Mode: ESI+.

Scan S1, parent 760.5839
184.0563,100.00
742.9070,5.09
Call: Tentative composition C42H83NO8P+. This scan alone may not settle the call. Elutes at 73.6 min.

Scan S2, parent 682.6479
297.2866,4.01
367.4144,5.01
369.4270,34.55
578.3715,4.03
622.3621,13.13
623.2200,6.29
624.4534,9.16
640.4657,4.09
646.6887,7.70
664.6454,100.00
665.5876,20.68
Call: Tentative composition C46H84NO2+. Elutes at 73.3 min.

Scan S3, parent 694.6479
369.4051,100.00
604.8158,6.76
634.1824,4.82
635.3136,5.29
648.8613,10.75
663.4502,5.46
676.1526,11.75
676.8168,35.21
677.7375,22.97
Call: Tentative composition C47H84NO2+. Elutes at 73.5 min.

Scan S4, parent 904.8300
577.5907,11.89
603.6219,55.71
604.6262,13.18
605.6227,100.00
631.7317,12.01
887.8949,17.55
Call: Tentative composition C57H110NO6+. Elutes at 73.4 min.
Peaks: 577.5907: C39H77O2+ | 605.6227: C41H81O2+

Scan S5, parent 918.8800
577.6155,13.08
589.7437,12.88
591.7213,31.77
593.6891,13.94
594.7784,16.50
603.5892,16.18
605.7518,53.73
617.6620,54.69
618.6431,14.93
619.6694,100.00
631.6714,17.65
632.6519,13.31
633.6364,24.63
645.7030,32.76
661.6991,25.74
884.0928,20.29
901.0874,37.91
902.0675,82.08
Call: Tentative composition C59H116NO5+. This scan alone may not settle the call. Elutes at 73.2 min.

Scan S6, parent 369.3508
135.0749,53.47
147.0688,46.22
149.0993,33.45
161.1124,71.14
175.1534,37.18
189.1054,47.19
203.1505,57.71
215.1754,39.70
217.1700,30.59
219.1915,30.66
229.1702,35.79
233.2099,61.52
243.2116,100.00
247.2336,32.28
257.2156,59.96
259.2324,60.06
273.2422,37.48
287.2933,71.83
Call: Tentative composition C27H45+. Much of the strong signal is not assigned to this ion. Elutes at 73.5 min.

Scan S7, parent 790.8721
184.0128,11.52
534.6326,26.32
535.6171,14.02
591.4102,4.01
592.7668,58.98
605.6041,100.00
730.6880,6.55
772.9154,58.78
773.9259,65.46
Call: Tentative composition C54H112NO+. This scan alone may not settle the call. Elutes at 73.5 min.

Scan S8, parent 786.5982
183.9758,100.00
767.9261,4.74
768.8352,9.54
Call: Tentative composition C44H85NO8P+. Elutes at 73.5 min.

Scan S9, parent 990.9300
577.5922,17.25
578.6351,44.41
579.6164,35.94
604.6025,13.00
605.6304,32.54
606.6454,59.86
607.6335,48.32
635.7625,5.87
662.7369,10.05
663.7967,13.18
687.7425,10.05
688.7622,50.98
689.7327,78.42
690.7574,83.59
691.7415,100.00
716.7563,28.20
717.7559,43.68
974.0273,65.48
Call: Tentative composition C63H122NO6+. What was isolated is the M+2 isotope of that ion. Elutes at 73.4 min.

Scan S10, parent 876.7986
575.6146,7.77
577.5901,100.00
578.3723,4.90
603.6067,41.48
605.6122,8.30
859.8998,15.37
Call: Likely formula C55H102O6 ([M+NH4]+, ion C55H106NO6+). This scan alone may not settle the call. Elutes at 73.2 min.
Peaks: 575.6146: C40H79O+ | 577.5901: C39H77O2+ | 603.6067: C41H79O2+

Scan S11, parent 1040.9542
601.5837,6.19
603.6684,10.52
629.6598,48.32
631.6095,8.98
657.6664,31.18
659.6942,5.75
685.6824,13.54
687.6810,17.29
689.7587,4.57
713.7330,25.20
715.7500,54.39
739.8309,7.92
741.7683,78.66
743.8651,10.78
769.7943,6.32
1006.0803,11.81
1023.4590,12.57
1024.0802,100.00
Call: Tentative composition C67H126NO6+. This scan alone may not settle the call. Elutes at 73.5 min.

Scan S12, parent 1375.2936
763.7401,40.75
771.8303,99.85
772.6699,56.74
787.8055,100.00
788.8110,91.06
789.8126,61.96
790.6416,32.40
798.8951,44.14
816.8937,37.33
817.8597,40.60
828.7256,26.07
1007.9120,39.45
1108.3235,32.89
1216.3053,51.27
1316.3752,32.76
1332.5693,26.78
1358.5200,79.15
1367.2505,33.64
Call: Tentative composition C94H168NO4+. Another ion of the same compound would help confirm this. Much of the strong signal is not assigned to this ion. Elutes at 73.6 min.

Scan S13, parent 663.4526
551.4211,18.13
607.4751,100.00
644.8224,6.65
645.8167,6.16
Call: The ion is C42H64O4P+. This scan alone may not settle the call. Elutes at 73.6 min.

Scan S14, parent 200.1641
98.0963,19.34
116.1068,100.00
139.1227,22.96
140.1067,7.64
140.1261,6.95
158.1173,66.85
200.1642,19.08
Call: Likely formula C11H21NO2 ([M+H]+, ion C11H22NO2+). Elutes at 73.4 min.
Peaks: 98.0963: C6H12N+ | 116.1068: C6H14NO+ loss of C5H8O | 140.1067: C8H14NO+ loss of C3H8O | 158.1173: C8H16NO2+ loss of C3H6 | 200.1642: C11H22NO2+ (precursor)

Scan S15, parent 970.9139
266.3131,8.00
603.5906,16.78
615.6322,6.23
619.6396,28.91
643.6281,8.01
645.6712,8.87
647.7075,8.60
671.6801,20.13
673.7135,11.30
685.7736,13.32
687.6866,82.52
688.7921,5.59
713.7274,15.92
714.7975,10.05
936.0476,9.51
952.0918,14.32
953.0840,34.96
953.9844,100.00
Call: Tentative composition C63H120NO5+. Elutes at 73.5 min.

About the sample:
Source: Homo sapiens
Instrument: LTQ Orbitrap Velos
Treatment: icMERS-CoV infection
Material: primary human airway epithelial cells
Extract: MPLEx chloroform/methanol, lipid phase
Time: 0 h
Method: lipidomics, positive mode, LC-MS/MS, LTQ Orbitrap Velos
Study: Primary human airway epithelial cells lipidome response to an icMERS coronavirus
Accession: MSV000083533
